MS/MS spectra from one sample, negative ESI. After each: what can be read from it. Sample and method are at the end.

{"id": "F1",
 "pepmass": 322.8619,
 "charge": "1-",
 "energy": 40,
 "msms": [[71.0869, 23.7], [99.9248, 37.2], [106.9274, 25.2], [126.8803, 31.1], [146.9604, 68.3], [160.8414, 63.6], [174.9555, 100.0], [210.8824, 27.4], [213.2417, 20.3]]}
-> Likely inorganic or metal-containing ion. The spectrum may be mixed. RT = 1.7 min

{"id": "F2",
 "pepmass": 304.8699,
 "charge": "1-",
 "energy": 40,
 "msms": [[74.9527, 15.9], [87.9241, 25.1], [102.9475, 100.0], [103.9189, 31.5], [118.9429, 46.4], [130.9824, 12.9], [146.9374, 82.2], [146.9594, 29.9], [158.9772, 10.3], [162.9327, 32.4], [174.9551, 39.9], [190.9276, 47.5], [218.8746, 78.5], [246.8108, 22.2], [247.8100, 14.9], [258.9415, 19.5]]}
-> Likely inorganic or metal-containing ion. The spectrum may be mixed. RT = 1.7 min

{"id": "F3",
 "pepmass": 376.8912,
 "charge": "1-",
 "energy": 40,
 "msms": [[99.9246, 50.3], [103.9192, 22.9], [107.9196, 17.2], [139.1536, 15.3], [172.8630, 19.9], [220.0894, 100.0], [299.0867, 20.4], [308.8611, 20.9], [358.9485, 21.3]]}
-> Likely inorganic or metal-containing ion. The spectrum may be mixed. RT = 1.8 min

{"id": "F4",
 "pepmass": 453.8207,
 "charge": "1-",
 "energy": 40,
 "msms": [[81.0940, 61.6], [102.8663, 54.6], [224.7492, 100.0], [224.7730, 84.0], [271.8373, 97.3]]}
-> Likely inorganic or metal-containing ion. The spectrum may be mixed. RT = 1.8 min

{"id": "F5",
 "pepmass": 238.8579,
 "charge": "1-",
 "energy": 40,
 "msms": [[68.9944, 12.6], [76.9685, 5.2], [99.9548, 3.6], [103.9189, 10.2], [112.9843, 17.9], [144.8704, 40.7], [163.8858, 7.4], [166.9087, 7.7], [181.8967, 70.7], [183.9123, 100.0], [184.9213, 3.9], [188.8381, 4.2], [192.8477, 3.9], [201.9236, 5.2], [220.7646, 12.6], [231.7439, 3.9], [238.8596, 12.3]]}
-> Likely inorganic or metal-containing ion. The spectrum may be mixed. RT = 1.8 min

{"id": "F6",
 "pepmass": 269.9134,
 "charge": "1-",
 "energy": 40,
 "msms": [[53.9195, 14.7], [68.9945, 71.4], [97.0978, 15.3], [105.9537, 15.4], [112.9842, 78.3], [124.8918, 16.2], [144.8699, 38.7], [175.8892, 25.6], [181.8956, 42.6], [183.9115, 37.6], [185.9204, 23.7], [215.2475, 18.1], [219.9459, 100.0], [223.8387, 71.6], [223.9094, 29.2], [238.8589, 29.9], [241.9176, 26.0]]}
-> Likely inorganic or metal-containing ion. The spectrum may be mixed. RT = 1.8 min

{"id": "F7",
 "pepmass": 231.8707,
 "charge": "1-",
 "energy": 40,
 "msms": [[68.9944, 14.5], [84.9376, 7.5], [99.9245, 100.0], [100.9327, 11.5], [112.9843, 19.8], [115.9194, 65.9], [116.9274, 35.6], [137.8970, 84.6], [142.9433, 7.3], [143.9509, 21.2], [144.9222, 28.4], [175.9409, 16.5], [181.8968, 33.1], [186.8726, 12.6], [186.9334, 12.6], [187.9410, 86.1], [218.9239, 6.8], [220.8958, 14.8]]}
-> Likely inorganic or metal-containing ion. The spectrum may be mixed. RT = 1.9 min

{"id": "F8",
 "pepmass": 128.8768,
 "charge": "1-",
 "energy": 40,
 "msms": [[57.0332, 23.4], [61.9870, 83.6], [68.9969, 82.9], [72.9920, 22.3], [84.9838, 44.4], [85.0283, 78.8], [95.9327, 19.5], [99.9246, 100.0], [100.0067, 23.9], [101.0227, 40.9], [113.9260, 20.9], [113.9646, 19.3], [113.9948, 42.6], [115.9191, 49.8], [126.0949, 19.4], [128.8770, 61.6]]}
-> Formula: undetermined. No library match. The spectrum may be mixed. RT = 2.0 min

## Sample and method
Source: Edwardsiella tarda
Acquired on: Agilent 6470A
Strain: ATCC 15947
Material: Bacterial cells
Time: 5 h
Treatment: control (no arginine)
Medium: M9 minimal medium
Sample: chromatography: Normal phase; Agilent ZORBAX Eclipse Plus C18 (100 x 2.1 mm, 3.5 µm)
Dataset: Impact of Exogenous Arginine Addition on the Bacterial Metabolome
